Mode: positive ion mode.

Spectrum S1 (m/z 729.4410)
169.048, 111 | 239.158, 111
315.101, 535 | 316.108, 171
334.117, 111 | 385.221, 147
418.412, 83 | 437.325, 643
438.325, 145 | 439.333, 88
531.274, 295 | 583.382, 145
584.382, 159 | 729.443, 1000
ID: C36H66NaO13+; most likely C36H66O13 as [M+Na]+. No structure assigned. RT = 355 s.
Peaks:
  729.443: precursor
  583.382: C30H56NaO9+
Possible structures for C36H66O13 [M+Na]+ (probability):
  CCCCCCCCCC(CC(=O)O)OC(=O)CC(CCCCCCCCC)OC1OC(C)C(O)C(O)C1OC1OC(C)C(O)C(O)C1O 48%
  none of these 52%

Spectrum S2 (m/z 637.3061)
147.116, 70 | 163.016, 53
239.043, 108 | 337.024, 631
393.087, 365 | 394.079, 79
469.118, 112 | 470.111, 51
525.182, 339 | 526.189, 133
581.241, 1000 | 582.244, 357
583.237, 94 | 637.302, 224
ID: Ion formula probably C23H46N6NaO13+. A better scan would help confirm this. RT = 374 s.
Peaks:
  637.302: precursor
  581.241: C19H38N6NaO13+ (loss of C4H8)
  525.182: C15H30N6NaO13+
  469.118: C11H22N6NaO13+
  394.079: C9H17N5NaO11+
Possible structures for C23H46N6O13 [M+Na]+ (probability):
  Neomycin, NCC1OC(OC2C(CO)OC(OC3C(O)C(N)CC(N)C3OC3OC(CN)C(O)C(O)C3N)C2O)C(N)C(O)C1O 26%
  none of these 74%

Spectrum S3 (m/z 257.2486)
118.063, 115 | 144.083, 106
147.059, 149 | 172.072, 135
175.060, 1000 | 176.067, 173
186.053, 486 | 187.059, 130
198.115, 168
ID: Ion formula probably C16H33O2+. A better scan would help confirm this. Some main peaks are unassigned, so the spectrum may be mixed. RT = 382 s

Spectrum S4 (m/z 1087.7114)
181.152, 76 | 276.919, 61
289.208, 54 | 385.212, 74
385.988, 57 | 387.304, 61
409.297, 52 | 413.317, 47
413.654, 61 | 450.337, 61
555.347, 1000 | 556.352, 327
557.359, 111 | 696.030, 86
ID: Ion formula probably C56H104NaO18+. Some main peaks are unassigned, so the spectrum may be mixed. RT = 352 s

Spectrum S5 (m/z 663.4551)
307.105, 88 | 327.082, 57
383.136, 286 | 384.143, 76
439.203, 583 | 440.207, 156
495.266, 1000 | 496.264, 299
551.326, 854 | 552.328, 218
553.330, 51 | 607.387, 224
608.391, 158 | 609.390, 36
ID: [M+H]+ of C42H63O4P, probably Tris(2,4-di-tert-butylphenyl)phosphate, CC(C)(C)c1ccc(OP(=O)(Oc2ccc(C(C)(C)C)cc2C(C)(C)C)Oc2ccc(C(C)(C)C)cc2C(C)(C)C)c(C(C)(C)C)c1. Class: Organic phosphoric acids and derivatives. RT = 436 s.
Peaks:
  607.387: C38H56O4P+ (loss of C4H8)
  551.326: C34H48O4P+
  495.266: C30H40O4P+
  439.203: C26H32O4P+
Possible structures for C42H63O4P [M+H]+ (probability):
  Tris(2,4-di-tert-butylphenyl)phosphate, CC(C)(C)c1ccc(OP(=O)(Oc2ccc(C(C)(C)C)cc2C(C)(C)C)Oc2ccc(C(C)(C)C)cc2C(C)(C)C)c(C(C)(C)C)c1 83%
  none of these 17%

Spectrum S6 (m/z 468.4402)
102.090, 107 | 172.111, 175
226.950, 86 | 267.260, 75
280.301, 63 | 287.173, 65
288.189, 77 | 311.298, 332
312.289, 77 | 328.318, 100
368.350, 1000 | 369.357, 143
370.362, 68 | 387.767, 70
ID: [M+H]+ of C29H57NO3; a weak lead is CCCCCCCCCCCCCCCCCC(=O)OCCN1C(C)(C)CC(O)CC1(C)C or something close to it. RT = 494 s.
Peaks:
  368.350: C23H46NO2+
  328.318: C20H42NO2+
  312.289: C19H38NO2+
  311.298: C20H39O2+
  280.301: C19H38N+
  102.090: C5H12NO+
Possible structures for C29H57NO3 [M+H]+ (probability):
  CCCCCCCCCCCCCCCCCC(=O)OCCN1C(C)(C)CC(O)CC1(C)C 59%
  none of these 41%

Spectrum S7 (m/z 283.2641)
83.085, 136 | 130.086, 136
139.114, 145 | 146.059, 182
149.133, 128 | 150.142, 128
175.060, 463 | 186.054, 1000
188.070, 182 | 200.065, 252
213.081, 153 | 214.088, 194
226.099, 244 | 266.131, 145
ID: Ion formula probably C18H35O2+. A better scan would help confirm this. Some main peaks are unassigned, so the spectrum may be mixed. RT = 390 s

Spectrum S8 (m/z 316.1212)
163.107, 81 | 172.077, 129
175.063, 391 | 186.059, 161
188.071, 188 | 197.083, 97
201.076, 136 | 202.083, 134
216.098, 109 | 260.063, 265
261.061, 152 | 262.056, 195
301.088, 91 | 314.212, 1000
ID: Ion formula probably C17H19ClN3O+. A better scan would help confirm this. Some main peaks are unassigned, so the spectrum may be mixed. RT = 417 s

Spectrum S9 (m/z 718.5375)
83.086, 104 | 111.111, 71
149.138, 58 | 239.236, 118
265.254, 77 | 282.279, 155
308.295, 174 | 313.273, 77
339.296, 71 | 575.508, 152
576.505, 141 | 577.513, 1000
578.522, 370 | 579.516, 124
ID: C39H77NO8P+; most likely C39H76NO8P as [M+H]+. No structure assigned. Class: Glycerophospholipids. RT = 523 s.
Peaks:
  578.522: C33H73NO4P+
  576.505: C33H71NO4P+
  575.508: C37H67O4+
  313.273: C19H37O3+
  308.295: C20H38NO+
  282.279: C18H36NO+
  265.254: C18H33O+
  239.236: C16H31O+
  83.086: C6H11+

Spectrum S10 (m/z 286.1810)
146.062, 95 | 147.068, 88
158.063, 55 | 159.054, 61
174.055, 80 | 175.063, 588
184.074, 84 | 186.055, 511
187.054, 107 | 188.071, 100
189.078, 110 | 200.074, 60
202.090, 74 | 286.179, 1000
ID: C18H24NO2+; most likely C18H23NO2 as [M+H]+. No structure assigned. RT = 463 s.
Peaks:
  286.179: precursor
  188.071: C11H10NO2+ (loss of C7H14)
  186.055: C11H8NO2+
  184.074: C12H10NO+
  174.055: C10H8NO2+
Possible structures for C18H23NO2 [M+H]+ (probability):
  1-hydroxy-2-(non-1-en-1-yl)quinolin-4-one, CCCCCCCC=Cc1cc(=O)c2ccccc2n1O 21%
  1-hydroxy-2-[(E)-non-2-enyl]quinolin-4-one, CCCCCCC=CCc1cc(=O)c2ccccc2n1O 5%
  3-(3-cyclohexylpropyl)-4-hydroxy-1H-quinolin-2-one, O=c1[nH]c2ccccc2c(O)c1CCCC1CCCCC1 4%
  none of these 70%

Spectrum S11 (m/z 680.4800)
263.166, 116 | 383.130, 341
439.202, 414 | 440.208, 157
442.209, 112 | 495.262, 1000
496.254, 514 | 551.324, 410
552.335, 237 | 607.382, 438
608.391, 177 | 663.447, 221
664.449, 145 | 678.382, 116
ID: Tentatively Tris(2,4-di-tert-butylphenyl)phosphate, CC(C)(C)c1ccc(OP(=O)(Oc2ccc(C(C)(C)C)cc2C(C)(C)C)Oc2ccc(C(C)(C)C)cc2C(C)(C)C)c(C(C)(C)C)c1 (C42H63O4P, [M+NH4]+). RT = 430 s.
Peaks:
  664.449: C41H63NO4P+ (loss of CH4)
  663.447: C42H64O4P+ (loss of NH3)
  608.391: C37H55NO4P+ (loss of C5H12)
  551.324: C34H48O4P+
  495.262: C30H40O4P+
  442.209: C25H33NO4P+
  439.202: C26H32O4P+
Possible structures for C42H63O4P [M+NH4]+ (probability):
  Tris(2,4-di-tert-butylphenyl)phosphate, CC(C)(C)c1ccc(OP(=O)(Oc2ccc(C(C)(C)C)cc2C(C)(C)C)Oc2ccc(C(C)(C)C)cc2C(C)(C)C)c(C(C)(C)C)c1 57%
  none of these 43%

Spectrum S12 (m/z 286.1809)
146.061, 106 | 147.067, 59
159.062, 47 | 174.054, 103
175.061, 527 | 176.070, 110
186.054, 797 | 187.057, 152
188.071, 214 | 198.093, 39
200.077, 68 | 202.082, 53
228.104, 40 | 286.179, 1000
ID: Probably not a sample metabolite as such: calcium adduct ion, CaC15H29NNa+. RT = 413 s

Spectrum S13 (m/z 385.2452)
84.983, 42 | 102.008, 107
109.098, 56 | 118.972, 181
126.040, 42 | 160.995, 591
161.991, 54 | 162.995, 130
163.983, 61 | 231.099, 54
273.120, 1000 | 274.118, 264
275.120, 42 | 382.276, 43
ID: C19H37N4S2+; most likely C19H36N4S2 as [M+H]+. No structure assigned. RT = 436 s.
Peaks:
  273.120: C11H21N4S2+
  231.099: C10H19N2S2+
  118.972: C2H3N2S2+
Possible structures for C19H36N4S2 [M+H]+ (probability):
  4,6-bis(octylsulfanyl)-1,3,5-triazin-2-amine, CCCCCCCCSc1nc(N)nc(SCCCCCCCC)n1 23%
  6-(dioctylamino)-1H-1,3,5-triazine-2,4-dithione, CCCCCCCCN(CCCCCCCC)c1nc(=S)[nH]c(=S)[nH]1 9%
  CCCCC(CC)CSc1nc(N)nc(SCC(CC)CCCC)n1 (in silico) 7%
  6-[bis(2-ethylhexyl)amino]-1H-1,3,5-triazine-2,4-dithione, CCCCC(CC)CN(CC(CC)CCCC)c1nc(=S)[nH]c(=S)[nH]1 3%
  none of these 58%

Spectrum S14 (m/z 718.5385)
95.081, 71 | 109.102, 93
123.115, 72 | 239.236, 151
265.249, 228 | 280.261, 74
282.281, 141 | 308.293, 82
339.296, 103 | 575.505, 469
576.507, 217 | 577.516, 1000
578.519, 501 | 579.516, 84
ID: Probably PE 34:1, C39H76NO8P, as [M+H]+. RT = 417 s.
Peaks:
  579.516: C33H72O5P+
  577.516: C37H69O4+
  575.505: C37H67O4+
  308.293: C20H38NO+
  282.281: C18H36NO+
  280.261: C18H34NO+
  239.236: C16H31O+
  123.115: C9H15+
  109.102: C8H13+

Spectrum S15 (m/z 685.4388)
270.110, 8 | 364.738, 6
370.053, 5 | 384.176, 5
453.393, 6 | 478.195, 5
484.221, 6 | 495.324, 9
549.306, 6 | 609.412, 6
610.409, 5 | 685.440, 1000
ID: The ion is C42H63NaO4P+. Another ion of the same compound would help confirm this. RT = 442 s

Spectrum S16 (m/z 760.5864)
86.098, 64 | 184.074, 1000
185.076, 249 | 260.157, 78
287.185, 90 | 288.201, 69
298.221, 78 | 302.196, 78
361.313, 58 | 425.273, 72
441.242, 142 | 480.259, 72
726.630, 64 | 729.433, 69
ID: C42H83NO8P+; most likely C42H82NO8P as [M+H]+. No structure assigned. Class: Glycerophospholipids. RT = 403 s.
Peaks:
  361.313: C24H41O2+
  302.196: C15H28NO5+
  287.185: C15H27O5+
  86.098: C5H12N+

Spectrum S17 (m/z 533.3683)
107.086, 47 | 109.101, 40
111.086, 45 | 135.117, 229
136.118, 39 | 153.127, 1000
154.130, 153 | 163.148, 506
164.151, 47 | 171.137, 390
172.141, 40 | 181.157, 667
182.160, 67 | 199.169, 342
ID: [M+H]+ of C28H52O9; a weak lead is CCCCCCCCCC(CC(=O)OC(CCCCCCC)CC(=O)O)OC1OC(C)C(O)C(O)C1O or something close to it. RT = 349 s.
Peaks:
  199.169: C12H23O2+
  181.157: C12H21O+
  171.137: C10H19O2+
  163.148: C12H19+
  153.127: C10H17O+
  135.117: C10H15+
  107.086: C8H11+
Possible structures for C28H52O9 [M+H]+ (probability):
  CCCCCCCCCC(CC(=O)OC(CCCCCCC)CC(=O)O)OC1OC(C)C(O)C(O)C1O 26%
  CCCCCCCCCC(CC(=O)O)OC(=O)CC(CCCCCCC)OC1OC(C)C(O)C(O)C1O 18%
  none of these 56%

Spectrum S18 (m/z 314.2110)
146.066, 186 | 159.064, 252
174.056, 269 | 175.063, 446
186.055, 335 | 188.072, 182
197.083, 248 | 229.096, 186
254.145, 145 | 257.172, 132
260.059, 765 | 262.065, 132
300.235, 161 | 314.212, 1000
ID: Ion formula probably C20H28NO2+. A better scan would help confirm this. Some main peaks are unassigned, so the spectrum may be mixed. RT = 418 s

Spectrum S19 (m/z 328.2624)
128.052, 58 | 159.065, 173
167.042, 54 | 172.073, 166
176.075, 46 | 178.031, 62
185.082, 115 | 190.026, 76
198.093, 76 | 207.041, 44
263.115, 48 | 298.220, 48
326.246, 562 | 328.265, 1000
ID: Ion formula probably C22H34NO+. A better scan would help confirm this. RT = 347 s

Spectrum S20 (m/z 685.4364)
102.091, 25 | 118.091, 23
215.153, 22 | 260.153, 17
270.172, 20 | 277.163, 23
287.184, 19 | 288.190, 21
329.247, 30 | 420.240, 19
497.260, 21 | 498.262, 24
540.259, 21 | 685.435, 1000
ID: The ion is C42H63NaO4P+. Another ion of the same compound would help confirm this. RT = 419 s

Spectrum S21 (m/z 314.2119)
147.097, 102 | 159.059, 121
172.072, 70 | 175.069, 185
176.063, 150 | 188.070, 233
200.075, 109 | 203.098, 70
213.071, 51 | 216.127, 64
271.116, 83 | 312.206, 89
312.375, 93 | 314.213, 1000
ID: Ion formula probably C20H28NO2+. RT = 471 s

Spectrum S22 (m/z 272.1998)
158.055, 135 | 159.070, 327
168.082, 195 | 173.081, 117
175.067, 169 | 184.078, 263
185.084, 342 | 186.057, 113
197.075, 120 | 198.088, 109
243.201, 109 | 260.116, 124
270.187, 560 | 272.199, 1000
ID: Ion formula probably C18H26NO+. RT = 459 s

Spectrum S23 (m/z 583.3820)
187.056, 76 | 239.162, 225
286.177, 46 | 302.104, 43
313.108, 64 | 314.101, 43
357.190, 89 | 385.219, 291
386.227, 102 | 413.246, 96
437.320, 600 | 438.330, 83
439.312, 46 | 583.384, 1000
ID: C30H56NaO9+; most likely C30H56O9 as [M+Na]+. No structure assigned. Class: Fatty Acyls. A better scan would help confirm this. RT = 382 s.
Peaks:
  437.320: C24H46NaO5+
Possible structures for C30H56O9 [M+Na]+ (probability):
  CCCCCCCCCC(CC(=O)O)OC(=O)CC(CCCCCCCCC)OC1OC(C)C(O)C(O)C1O 40%
  none of these 60%

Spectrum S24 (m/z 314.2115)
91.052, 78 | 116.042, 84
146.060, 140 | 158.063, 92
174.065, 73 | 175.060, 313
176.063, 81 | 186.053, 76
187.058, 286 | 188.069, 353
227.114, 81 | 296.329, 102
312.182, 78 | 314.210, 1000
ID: Ion formula probably C20H28NO2+. RT = 386 s

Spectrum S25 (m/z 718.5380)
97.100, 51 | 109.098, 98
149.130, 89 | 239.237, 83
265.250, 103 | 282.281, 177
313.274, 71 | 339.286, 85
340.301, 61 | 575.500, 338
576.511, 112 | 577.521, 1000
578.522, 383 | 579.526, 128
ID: A weak lead: PE 34:1, C39H76NO8P, [M+H]+. A better scan would help confirm this. RT = 384 s.
Peaks:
  577.521: C37H69O4+
  576.511: C33H71NO4P+
  340.301: C24H38N+
  339.286: C21H39O3+
  313.274: C19H37O3+
  282.281: C18H36NO+
  265.250: C18H33O+
  239.237: C16H31O+
  97.100: C7H13+

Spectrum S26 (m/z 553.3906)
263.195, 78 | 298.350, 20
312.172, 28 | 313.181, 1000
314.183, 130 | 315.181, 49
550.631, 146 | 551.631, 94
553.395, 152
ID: Ion formula probably C30H58NaO5S+. RT = 461 s.
Peaks:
  553.395: precursor
  263.195: C15H28NaO2+
Possible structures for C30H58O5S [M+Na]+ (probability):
  Didodecyl 3,3'-sulphinylbispropionate, CCCCCCCCCCCCOC(=O)CC[S+]([O-])CCC(=O)OCCCCCCCCCCCC 37%
  none of these 63%

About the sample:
Sample origin: Pseudomonas aeruginosa
Instrument: microTOF LC
Strain: PA14
Genotype: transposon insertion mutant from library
Extract: ethyl acetate/methanol
Study: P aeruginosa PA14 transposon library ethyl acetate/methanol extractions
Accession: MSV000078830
